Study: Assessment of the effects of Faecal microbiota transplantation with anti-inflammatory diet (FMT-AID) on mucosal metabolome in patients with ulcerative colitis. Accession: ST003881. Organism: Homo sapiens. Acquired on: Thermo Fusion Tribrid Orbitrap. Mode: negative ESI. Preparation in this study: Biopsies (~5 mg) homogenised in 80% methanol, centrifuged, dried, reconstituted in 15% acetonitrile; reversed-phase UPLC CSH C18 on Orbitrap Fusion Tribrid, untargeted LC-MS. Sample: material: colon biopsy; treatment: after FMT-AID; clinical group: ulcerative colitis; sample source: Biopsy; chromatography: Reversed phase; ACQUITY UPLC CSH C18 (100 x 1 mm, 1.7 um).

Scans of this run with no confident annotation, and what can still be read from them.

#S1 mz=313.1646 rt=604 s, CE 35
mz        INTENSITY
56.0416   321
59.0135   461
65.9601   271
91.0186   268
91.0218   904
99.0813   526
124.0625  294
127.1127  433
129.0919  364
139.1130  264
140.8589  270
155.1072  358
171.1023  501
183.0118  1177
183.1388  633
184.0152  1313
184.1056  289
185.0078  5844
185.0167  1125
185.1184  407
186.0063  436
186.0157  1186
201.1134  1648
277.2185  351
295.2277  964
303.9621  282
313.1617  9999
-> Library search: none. Formula: undetermined. The spectrum may be mixed.

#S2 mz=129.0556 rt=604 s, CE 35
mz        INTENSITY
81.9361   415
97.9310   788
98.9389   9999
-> The ion is C6H9O3-. May be an in-source fragment. Some main peaks are unassigned, so the spectrum may be mixed.

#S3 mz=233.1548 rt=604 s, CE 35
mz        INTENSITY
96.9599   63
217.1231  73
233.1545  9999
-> [M-H]- of C15H22O2; best candidate, uncertain: 3,5-Ditert-butyl-4-hydroxybenzaldehyde, CC(C)(C)c1cc(C=O)cc(C(C)(C)C)c1O. Confidence 0.65.
Peak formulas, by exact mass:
233.1545 precursor
217.1231 C14H17O2- (CH4 lost)
Structure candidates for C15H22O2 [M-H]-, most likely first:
0.65 3,5-Ditert-butyl-4-hydroxybenzaldehyde, CC(C)(C)c1cc(C=O)cc(C(C)(C)C)c1O
0.17 3,5-Di-tert-butylsalicylaldehyde, CC(C)(C)c1cc(C=O)c(O)c(C(C)(C)C)c1
0.18 something else

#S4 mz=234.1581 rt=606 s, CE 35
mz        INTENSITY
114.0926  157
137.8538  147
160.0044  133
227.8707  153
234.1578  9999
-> The ion is C15H21O2-. What was isolated is the M+1 isotope of that ion.

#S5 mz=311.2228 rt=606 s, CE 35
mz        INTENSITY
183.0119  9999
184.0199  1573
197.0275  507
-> The ion is C18H31O4-. The spectrum may be mixed.

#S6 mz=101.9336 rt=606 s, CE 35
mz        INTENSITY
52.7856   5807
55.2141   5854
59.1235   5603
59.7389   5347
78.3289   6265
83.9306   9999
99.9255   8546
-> Reads as inorganic or metal-containing ion. This scan alone may not settle the call. Confidence 0.78.

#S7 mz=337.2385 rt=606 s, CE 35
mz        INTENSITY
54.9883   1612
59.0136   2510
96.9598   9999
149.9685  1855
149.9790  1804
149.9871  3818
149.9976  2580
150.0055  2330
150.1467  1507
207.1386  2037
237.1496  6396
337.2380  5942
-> Tentative composition C20H33O4-.

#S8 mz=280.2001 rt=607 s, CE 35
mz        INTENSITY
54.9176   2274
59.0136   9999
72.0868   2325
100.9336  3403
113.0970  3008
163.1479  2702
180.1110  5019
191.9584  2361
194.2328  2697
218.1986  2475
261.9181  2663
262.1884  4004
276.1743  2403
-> The ion is C17H27O3-. What was isolated is the M+1 isotope of that ion.

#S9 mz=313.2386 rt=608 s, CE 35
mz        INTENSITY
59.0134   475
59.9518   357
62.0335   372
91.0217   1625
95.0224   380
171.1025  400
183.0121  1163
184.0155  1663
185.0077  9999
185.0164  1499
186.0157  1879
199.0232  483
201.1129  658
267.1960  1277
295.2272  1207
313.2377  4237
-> Tentative composition C18H33O4-. The spectrum may be mixed.

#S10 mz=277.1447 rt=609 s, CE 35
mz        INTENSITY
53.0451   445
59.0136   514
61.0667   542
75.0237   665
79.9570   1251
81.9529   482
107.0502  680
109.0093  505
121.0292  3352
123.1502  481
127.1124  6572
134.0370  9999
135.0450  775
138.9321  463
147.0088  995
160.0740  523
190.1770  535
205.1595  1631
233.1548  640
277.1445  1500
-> C16H21O4-; most likely C16H22O4 as [M-H]-. No structure assigned. Class: Benzene and substituted derivatives. Confidence 0.97.
Peak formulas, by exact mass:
277.1445 precursor
233.1548 C15H21O2- (CO2 lost)
205.1595 C14H21O- (C2O3 lost)
135.0450 C8H7O2-
134.0370 C8H6O2-•
127.1124 C8H15O-
121.0292 C7H5O2-
107.0502 C7H7O-
61.0667 C3H9O-
59.0136 C2H3O2-
Structure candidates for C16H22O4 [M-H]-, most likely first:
0.30 MEHP, CCCCC(CC)COC(=O)c1ccccc1C(=O)O
0.11 Octyl hydrogen phthalate, CCCCCCCCOC(=O)c1ccccc1C(=O)O
0.59 something else

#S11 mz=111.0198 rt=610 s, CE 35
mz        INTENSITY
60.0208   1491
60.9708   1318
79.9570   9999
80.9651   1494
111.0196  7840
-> Reads as inorganic or metal-containing ion. Confidence 0.65.

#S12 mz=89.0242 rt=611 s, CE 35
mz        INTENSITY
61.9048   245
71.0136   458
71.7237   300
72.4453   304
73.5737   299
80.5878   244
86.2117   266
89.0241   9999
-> The ion is C3H5O3-. This scan alone may not settle the call.

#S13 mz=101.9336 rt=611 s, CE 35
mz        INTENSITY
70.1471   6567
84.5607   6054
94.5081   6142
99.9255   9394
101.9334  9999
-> Reads as inorganic or metal-containing ion. This scan alone may not settle the call. Confidence 0.78.

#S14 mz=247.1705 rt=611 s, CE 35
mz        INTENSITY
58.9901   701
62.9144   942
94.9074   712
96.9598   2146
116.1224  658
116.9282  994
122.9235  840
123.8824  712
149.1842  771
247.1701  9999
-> The ion is C16H23O2-. Another ion of the same compound would help confirm this.

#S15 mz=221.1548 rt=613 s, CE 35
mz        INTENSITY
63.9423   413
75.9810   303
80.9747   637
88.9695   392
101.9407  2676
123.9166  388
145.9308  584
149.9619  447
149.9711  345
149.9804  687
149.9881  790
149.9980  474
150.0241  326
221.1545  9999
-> Tentative composition C14H21O2-. This scan alone may not settle the call.
